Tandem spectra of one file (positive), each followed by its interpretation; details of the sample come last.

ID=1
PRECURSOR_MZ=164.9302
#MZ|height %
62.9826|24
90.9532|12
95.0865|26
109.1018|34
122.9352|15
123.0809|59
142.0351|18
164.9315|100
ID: Unknown. The spectrum may be mixed. Elutes at 295 s. Collision energy 30.

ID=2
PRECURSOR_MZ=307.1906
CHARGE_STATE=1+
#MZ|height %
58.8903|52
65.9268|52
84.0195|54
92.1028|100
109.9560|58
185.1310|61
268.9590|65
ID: Ion formula probably C18H27O4+. This scan alone may not settle the call. Some main peaks are unassigned, so the spectrum may be mixed. The spectrum may be mixed. Elutes at 267 s. Collision energy 30.

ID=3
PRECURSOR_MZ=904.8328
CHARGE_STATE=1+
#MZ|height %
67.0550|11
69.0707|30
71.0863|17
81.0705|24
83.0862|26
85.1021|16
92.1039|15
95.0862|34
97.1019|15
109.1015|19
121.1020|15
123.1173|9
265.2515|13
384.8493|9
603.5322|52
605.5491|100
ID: The ion is C57H110NO6+. Class: Glycerolipids. Confidence 1.00. Elutes at 226 s. Collision energy 30.
Peak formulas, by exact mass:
- m/z 123.1173 C9H15+
- m/z 121.1020 C9H13+
- m/z 109.1015 C8H13+
- m/z 97.1019 C7H13+
- m/z 95.0862 C7H11+
- m/z 85.1021 C6H13+
- m/z 83.0862 C6H11+
- m/z 81.0705 C6H9+
- m/z 71.0863 C5H11+
- m/z 69.0707 C5H9+
- m/z 67.0550 C5H7+

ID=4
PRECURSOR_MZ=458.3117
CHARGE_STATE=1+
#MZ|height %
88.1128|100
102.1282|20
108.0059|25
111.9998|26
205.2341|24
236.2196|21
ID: Low-mass fragments fit 102.1282 C6H16N+, 88.1128 C5H14N+. The spectrum may be mixed. Elutes at 267 s. Collision energy 30.

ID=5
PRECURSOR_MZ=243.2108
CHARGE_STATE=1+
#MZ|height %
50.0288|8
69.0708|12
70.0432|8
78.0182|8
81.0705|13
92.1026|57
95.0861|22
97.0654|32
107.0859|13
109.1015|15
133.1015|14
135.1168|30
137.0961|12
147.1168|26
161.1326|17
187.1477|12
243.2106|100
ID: The ion is C18H27+. This scan alone may not settle the call. Confidence 0.98. Elutes at 220 s. Collision energy 30.
Peak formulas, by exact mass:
- m/z 243.2106 C18H27+ precursor
- m/z 161.1326 C12H17+ loss of C6H10
- m/z 147.1168 C11H15+ loss of C7H12
- m/z 135.1168 C10H15+ loss of C8H12
- m/z 133.1015 C10H13+ loss of C8H14
- m/z 109.1015 C8H13+ loss of C10H14
- m/z 107.0859 C8H11+ loss of C10H16
- m/z 95.0861 C7H11+ loss of C11H16
- m/z 81.0705 C6H9+ loss of C12H18
- m/z 69.0708 C5H9+ loss of C13H18

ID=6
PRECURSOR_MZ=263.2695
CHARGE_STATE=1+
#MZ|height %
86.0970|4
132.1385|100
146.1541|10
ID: Possibly a dimer of the ion at 132.1385. Low-mass fragments fit 146.1541 C8H20NO+, 132.1385 C7H18NO+. Elutes at 264 s. Collision energy 30.

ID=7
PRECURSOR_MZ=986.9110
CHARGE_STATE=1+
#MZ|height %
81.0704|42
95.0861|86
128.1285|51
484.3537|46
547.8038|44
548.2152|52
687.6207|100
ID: Ion formula probably C63H120NO6+. Class: Glycerolipids. Confidence 0.87. Elutes at 224 s. Collision energy 30.
Peak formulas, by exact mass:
- m/z 687.6207 C44H81NO4+•
- m/z 95.0861 C7H11+
- m/z 81.0704 C6H9+

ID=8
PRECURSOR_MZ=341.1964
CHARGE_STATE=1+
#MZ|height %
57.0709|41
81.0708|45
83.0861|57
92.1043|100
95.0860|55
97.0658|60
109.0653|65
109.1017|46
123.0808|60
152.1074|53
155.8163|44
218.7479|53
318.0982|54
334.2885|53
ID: Ion formula probably C18H29O6+. This spectrum alone may not be enough to confirm it. Confidence 0.74. The spectrum may be mixed. Elutes at 273 s. Collision energy 30.
Peak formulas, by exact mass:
- m/z 123.0808 C8H11O+
- m/z 109.1017 C8H13+
- m/z 109.0653 C7H9O+
- m/z 97.0658 C6H9O+
- m/z 95.0860 C7H11+
- m/z 83.0861 C6H11+
- m/z 81.0708 C6H9+
- m/z 57.0709 C4H9+

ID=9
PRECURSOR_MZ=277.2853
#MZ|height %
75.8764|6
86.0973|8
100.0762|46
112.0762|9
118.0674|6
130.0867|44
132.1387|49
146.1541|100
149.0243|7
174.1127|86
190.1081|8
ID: Low-mass fragments fit 146.1541 C8H20NO+, 132.1387 C7H18NO+. Elutes at 290 s. Collision energy 30.

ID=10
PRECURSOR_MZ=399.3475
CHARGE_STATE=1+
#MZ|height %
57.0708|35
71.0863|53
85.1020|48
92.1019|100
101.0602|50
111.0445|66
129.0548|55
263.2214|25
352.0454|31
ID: The ion is C24H47O4+. Class: Fatty Acyls. Confidence 1.00. The spectrum may be mixed. Elutes at 226 s. Collision energy 30.
Peak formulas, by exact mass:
- m/z 129.0548 C6H9O3+
- m/z 111.0445 C6H7O2+
- m/z 101.0602 C5H9O2+
- m/z 85.1020 C6H13+
- m/z 71.0863 C5H11+
- m/z 57.0708 C4H9+

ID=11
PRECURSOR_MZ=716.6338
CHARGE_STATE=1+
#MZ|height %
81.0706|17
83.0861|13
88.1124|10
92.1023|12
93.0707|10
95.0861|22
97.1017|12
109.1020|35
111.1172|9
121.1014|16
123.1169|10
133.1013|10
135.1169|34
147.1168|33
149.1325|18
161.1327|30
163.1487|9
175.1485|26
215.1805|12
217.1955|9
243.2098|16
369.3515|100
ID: The ion is C49H82NO2+. Class: Steroids and steroid derivatives. Confidence 1.00. Elutes at 222 s. Collision energy 30.
Peak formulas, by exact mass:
- m/z 217.1955 C16H25+
- m/z 215.1805 C16H23+
- m/z 175.1485 C13H19+
- m/z 163.1487 C12H19+
- m/z 161.1327 C12H17+
- m/z 149.1325 C11H17+
- m/z 147.1168 C11H15+
- m/z 135.1169 C10H15+
- m/z 133.1013 C10H13+
- m/z 123.1169 C9H15+
- m/z 121.1014 C9H13+
- m/z 111.1172 C8H15+
- m/z 109.1020 C8H13+
- m/z 97.1017 C7H13+
- m/z 95.0861 C7H11+
- m/z 93.0707 C7H9+
- m/z 83.0861 C6H11+
- m/z 81.0706 C6H9+

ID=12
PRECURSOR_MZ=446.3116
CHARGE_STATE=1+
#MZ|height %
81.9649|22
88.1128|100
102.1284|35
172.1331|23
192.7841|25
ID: Low-mass fragments fit 102.1284 C6H16N+, 88.1128 C5H14N+. The spectrum may be mixed. Elutes at 275 s. Collision energy 30.

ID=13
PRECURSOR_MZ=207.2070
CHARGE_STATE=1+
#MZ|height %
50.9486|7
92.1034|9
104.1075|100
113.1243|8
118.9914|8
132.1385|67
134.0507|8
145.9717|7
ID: Possibly a dimer of the ion at 104.1075. Low-mass fragments fit 132.1385 C7H18NO+, 104.1075 C5H14NO+. Elutes at 291 s. Collision energy 30.

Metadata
Sample origin: Homo sapiens
Acquired on: Thermo Q Exactive Orbitrap
Material: melanoma cells
Strain: A375
Method: positive ion mode, C18 reversed phase
Extract: methanol
Sample: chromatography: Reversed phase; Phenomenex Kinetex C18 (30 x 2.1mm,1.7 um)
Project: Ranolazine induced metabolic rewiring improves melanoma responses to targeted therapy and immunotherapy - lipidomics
